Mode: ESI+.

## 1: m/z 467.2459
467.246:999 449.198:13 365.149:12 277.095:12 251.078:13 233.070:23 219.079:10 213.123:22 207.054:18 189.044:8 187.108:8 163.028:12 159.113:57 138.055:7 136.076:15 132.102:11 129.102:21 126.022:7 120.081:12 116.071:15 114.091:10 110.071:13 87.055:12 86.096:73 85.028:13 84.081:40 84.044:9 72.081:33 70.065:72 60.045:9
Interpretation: Fragments with one fitting formula: 159.113 C7H15N2O2+, 136.076 C8H10NO+, 129.102 C6H13N2O+, 120.081 C8H10N+, 116.071 C5H10NO2+, 114.091 C6H12NO+, 110.071 C5H8N3+, 87.055 C3H7N2O+, 86.096 C5H12N+, 85.028 C4H5O2+, 84.081 C5H10N+, 84.044 C4H6NO+, 72.081 C4H10N+, 70.065 C4H8N+, 60.045 C2H6NO+. No formula scored well. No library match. RT = 2.5 min

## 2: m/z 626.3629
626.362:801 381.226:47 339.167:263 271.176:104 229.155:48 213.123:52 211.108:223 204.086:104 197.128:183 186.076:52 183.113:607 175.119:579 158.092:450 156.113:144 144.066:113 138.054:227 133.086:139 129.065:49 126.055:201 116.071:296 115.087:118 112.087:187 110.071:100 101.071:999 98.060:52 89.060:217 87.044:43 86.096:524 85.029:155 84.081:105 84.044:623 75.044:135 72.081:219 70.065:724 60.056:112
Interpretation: Fragments with one fitting formula: 158.092 C6H12N3O2+, 156.113 C7H14N3O+, 144.066 C6H10NO3+, 126.055 C6H8NO2+, 116.071 C5H10NO2+, 115.087 C5H11N2O+, 112.087 C5H10N3+, 110.071 C5H8N3+, 101.071 C4H9N2O+, 98.060 C5H8NO+, 89.060 C4H9O2+, 86.096 C5H12N+, 85.029 C4H5O2+, 84.081 C5H10N+, 84.044 C4H6NO+, 75.044 C3H7O2+, 72.081 C4H10N+, 70.065 C4H8N+. No formula scored well. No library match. RT = 2.5 min

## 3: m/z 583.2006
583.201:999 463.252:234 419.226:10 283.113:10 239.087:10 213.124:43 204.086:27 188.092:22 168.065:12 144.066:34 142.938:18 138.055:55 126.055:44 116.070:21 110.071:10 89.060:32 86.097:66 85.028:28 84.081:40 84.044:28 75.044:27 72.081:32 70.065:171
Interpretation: Fragments with one fitting formula: 144.066 C6H10NO3+, 126.055 C6H8NO2+, 116.070 C5H10NO2+, 89.060 C4H9O2+, 86.097 C5H12N+, 85.028 C4H5O2+, 84.081 C5H10N+, 84.044 C4H6NO+, 75.044 C3H7O2+, 72.081 C4H10N+, 70.065 C4H8N+. No formula scored well. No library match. RT = 2.5 min

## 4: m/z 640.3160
640.315:999[precursor] 460.283:42 459.280:24[C20H43O11+] 438.238:24 437.235:351[C18H38NaO10+] 204.087:32[C8H14NO5+] 186.076:20[C8H12NO4+] 177.112:60[C8H17O4+] 144.065:23[C6H10NO3+] 138.055:48[C7H8NO2+] 134.089:76 133.086:296 126.055:47[C6H8NO2+] 90.063:84 89.060:482[C4H9O2+] 87.044:40[C4H7O2+] 86.096:54[C5H12N+] 85.028:26[C4H5O2+] 84.044:24[C4H6NO+] 75.044:22[C3H7O2+] 70.065:88[C4H8N+] 61.029:22[C2H5O2+]
Interpretation: Ion C26H51NNaO15+, likely [M+Na]+ of C26H51NO15; structure open. This ion alone may not settle the call. Confidence 0.80. RT = 2.5 min

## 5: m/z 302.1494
302.150:57[precursor] 286.126:41 285.123:484[C16H17N2O3+ (loss of NH3)] 257.128:51[C15H17N2O2+ (loss of CH3NO)] 217.134:119[C13H17N2O+ (loss of C3H3NO2)] 172.076:55[C11H10NO+] 171.076:58[C7H11N2O3+] 170.060:257[C11H8NO+] 160.095:47 159.092:999[C10H11N2+] 144.138:143 144.102:186[C7H14NO2+] 144.081:148[C10H10N+] 143.118:140[C7H15N2O+] 142.123:147[C8H16NO+] 132.081:218[C9H10N+] 130.065:132[C9H8N+] 129.102:45[C6H13N2O+] 121.065:70[C8H9O+] 116.071:238[C5H10NO2+] 114.055:206[C5H8NO2+] 99.080:192[C6H11O+] 97.076:70[C5H9N2+] 86.096:310[C5H12N+] 85.029:62[C4H5O2+] 84.081:104[C5H10N+] 81.070:94[C6H9+] 72.081:78[C4H10N+] 70.065:304[C4H8N+]
Interpretation: [M+H]+ of C16H19N3O3; probably trp-pro, NC(Cc1c[nH]c2ccccc12)C(=O)N1CCCC1C(=O)O or a near isomer. Likely class: Carboxylic acids and derivatives. Confidence 0.77. RT = 2.5 min.
Chance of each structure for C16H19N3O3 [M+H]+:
- trp-pro, NC(Cc1c[nH]c2ccccc12)C(=O)N1CCCC1C(=O)O 0.77
- something else 0.23

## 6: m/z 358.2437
341.214:95 273.160:49 228.135:145 200.139:610 189.124:55 183.113:151 177.112:51[C8H17O4+] 171.113:48 158.117:44[C8H16NO2+] 155.118:169 148.097:70 147.113:55 145.133:47 143.118:59 141.102:93 133.086:276 132.102:126 130.086:128 129.102:318 116.071:151 112.112:42 89.060:383[C4H9O2+] 87.044:72[C4H7O2+] 86.096:999 85.029:52[C4H5O2+] 84.081:361 84.045:47 74.060:53 72.081:162 70.065:328 69.070:54[C5H9+]
Interpretation: Best ion formula, uncertain: C15H36NO8+. Likely class: Organooxygen compounds. A better scan would help confirm this. Confidence 0.90. RT = 2.5 min

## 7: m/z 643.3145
643.315:999[precursor] 482.263:37 481.262:430[C20H42NaO11+] 70.065:25
Interpretation: Best ion formula, uncertain: C26H52NaO16+. A better scan would help confirm this. Confidence 0.69. RT = 2.5 min

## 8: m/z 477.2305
477.230:999[precursor] 415.254:27 217.118:59[C9H17N2O4+] 177.112:72[C8H17O4+] 134.089:32 133.086:274 131.070:23[C6H11O3+] 103.039:72[C4H7O3+] 90.063:32 89.060:483[C4H9O2+] 87.044:83[C4H7O2+] 86.096:57[C5H12N+] 85.028:31[C4H5O2+] 84.081:32[C5H10N+] 72.081:24[C4H10N+] 71.049:27[C4H7O+] 70.065:106[C4H8N+]
Interpretation: Best ion formula, uncertain: C21H34N4NaO7+. This ion alone may not settle the call. Confidence 0.86. RT = 2.5 min

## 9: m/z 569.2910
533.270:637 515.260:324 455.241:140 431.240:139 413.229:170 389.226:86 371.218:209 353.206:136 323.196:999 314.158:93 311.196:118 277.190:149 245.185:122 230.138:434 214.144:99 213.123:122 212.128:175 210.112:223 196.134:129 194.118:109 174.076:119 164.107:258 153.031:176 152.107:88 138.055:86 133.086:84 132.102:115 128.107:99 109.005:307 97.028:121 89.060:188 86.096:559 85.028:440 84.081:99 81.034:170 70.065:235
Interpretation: Neutral losses: 2 H2O to 533.270, 3 H2O to 515.260, C12H20O10 to 245.185. Fragments with one fitting formula: 164.107 C10H14NO+, 138.055 C7H8NO2+, 132.102 C6H14NO2+, 128.107 C7H14NO+, 97.028 C5H5O2+, 89.060 C4H9O2+, 86.096 C5H12N+, 85.028 C4H5O2+, 84.081 C5H10N+, 81.034 C5H5O+, 70.065 C4H8N+. No formula scored well. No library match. RT = 2.6 min

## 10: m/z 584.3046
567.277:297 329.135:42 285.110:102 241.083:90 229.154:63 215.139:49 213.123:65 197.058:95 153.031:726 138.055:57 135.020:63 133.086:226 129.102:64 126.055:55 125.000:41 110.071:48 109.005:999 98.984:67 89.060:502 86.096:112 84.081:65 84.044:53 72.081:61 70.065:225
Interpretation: Neutral losses: NH3 to 567.277. Fragments with one fitting formula: 138.055 C7H8NO2+, 89.060 C4H9O2+, 86.096 C5H12N+, 84.081 C5H10N+, 84.044 C4H6NO+, 72.081 C4H10N+, 70.065 C4H8N+. No formula scored well. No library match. RT = 2.6 min

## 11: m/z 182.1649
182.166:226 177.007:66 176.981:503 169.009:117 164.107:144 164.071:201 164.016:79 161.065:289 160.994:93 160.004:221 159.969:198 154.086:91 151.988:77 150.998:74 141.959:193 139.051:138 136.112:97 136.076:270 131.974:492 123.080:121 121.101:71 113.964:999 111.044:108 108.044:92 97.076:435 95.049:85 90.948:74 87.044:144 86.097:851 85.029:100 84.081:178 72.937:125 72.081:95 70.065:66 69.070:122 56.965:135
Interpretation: Best ion formula, uncertain: C10H20N3+. This ion alone may not settle the call. Some main peaks are unassigned, so the spectrum may be mixed. RT = 2.6 min

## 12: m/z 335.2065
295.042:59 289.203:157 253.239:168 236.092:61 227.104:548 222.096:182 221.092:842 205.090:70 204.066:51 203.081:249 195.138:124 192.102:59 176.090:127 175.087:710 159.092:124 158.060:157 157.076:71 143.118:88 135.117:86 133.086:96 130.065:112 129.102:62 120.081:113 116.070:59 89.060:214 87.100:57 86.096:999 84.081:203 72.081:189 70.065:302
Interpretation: Fragments with one fitting formula: 159.092 C10H11N2+, 157.076 C10H9N2+, 143.118 C7H15N2O+, 135.117 C10H15+, 130.065 C9H8N+, 120.081 C8H10N+, 116.070 C5H10NO2+, 89.060 C4H9O2+, 86.096 C5H12N+, 84.081 C5H10N+, 72.081 C4H10N+, 70.065 C4H8N+. Candidate ion formulas, none certain: C17H27N4O3+, score 0.18. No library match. RT = 2.6 min

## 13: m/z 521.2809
475.182:174 401.239:83 325.212:123[C17H29N2O4+] 277.191:51[C16H25N2O2+] 269.185:262[C14H25N2O3+] 255.052:180[C12H7N4O3+] 251.175:92[C14H23N2O2+] 246.144:117[C10H20N3O4+] 241.191:459[C13H25N2O2+] 230.138:95[C11H20NO4+] 229.036:41 227.175:136[C12H23N2O2+] 227.104:141 223.180:68[C13H23N2O+] 213.196:57[C12H25N2O+] 212.128:189[C11H18NO3+] 199.180:195[C11H23N2O+] 195.185:74[C12H23N2+] 194.118:48[C11H16NO2+] 164.107:41[C10H14NO+] 133.086:171 133.061:266[C4H9N2O3+] 128.107:859[C7H14NO+] 106.086:55[C4H12NO2+] 89.060:285[C4H9O2+] 87.044:61[C4H7O2+] 86.096:999[C5H12N+] 85.028:57[C4H5O2+] 84.081:72[C5H10N+] 70.065:134[C4H8N+] 69.070:48[C5H9+]
Interpretation: Ion C22H41N4O10+, likely [M+H]+ of C22H40N4O10; structure open. Confidence 0.86. RT = 2.6 min

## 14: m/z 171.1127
171.113:68[precursor] 129.102:999[C6H13N2O+ (loss of C2H2O)] 121.065:69 112.076:519[C6H10NO+ (loss of C2H5NO)] 86.096:238[C5H12N+ (loss of C3H3NO2)] 84.081:43[C5H10N+ (loss of C3H5NO2)] 69.070:257[C5H9+]
Interpretation: Ion C8H15N2O2+, likely [M+H]+ of C8H14N2O2; structure open. Confidence 0.83. RT = 2.6 min.
Chance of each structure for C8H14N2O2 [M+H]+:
- CC(=O)NCCCCCN=C=O (in silico) 0.16
- 1,5-diazecane-2,4-dione, O=C1CC(=O)NCCCCCN1 0.04
- something else 0.80

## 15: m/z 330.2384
249.117:219 227.104:45 217.134:89[C13H17N2O+] 213.160:94[C11H21N2O2+] 210.160:70[C11H20N3O+] 199.144:193[C10H19N2O2+] 185.165:289[C10H21N2O+] 171.149:534[C9H19N2O+] 121.065:95[C8H9O+] 114.091:67[C6H12NO+] 97.076:49[C5H9N2+] 86.096:490[C5H12N+] 85.029:130[C4H5O2+] 84.081:87[C5H10N+] 72.081:999[C4H10N+] 70.065:120[C4H8N+] 55.055:41[C4H7+]
Interpretation: Tentatively Val-Val-Ile, CCC(C)C(NC(=O)C(NC(=O)C(N)C(C)C)C(C)C)C(=O)O or a related isomer (C16H31N3O4, [M+H]+). Confidence 0.52. RT = 2.6 min.
Chance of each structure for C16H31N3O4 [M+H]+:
- Val-Val-Ile, CCC(C)C(NC(=O)C(NC(=O)C(N)C(C)C)C(C)C)C(=O)O 0.21
- Val-Ile-Val, CCC(C)C(NC(=O)C(N)C(C)C)C(=O)NC(C(=O)O)C(C)C 0.13
- something else 0.66

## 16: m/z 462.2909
371.227:111[C16H35O9+ (loss of C3H9NO2)] 177.112:170[C8H17O4+] 175.096:141[C8H15O4+] 133.086:624 131.070:204[C6H11O3+] 103.075:55[C5H11O2+] 89.060:999[C4H9O2+] 87.044:679[C4H7O2+] 59.050:59[C3H7O+]
Interpretation: Tentatively OCCOCCOCCOCCOCCOCCOCCOCCOCCOCO or a related isomer (C19H40O11, [M+NH4]+). Confidence 0.51. RT = 2.6 min

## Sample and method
Species: Homo sapiens
Mass spectrometer: Q Exactive
Study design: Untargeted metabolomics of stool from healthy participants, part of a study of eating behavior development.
Clinical group: healthy
Extract: ethanol-water (9:1)
Method: C18 RP-UHPLC, Q Exactive, positive mode
Material: stool
Dataset: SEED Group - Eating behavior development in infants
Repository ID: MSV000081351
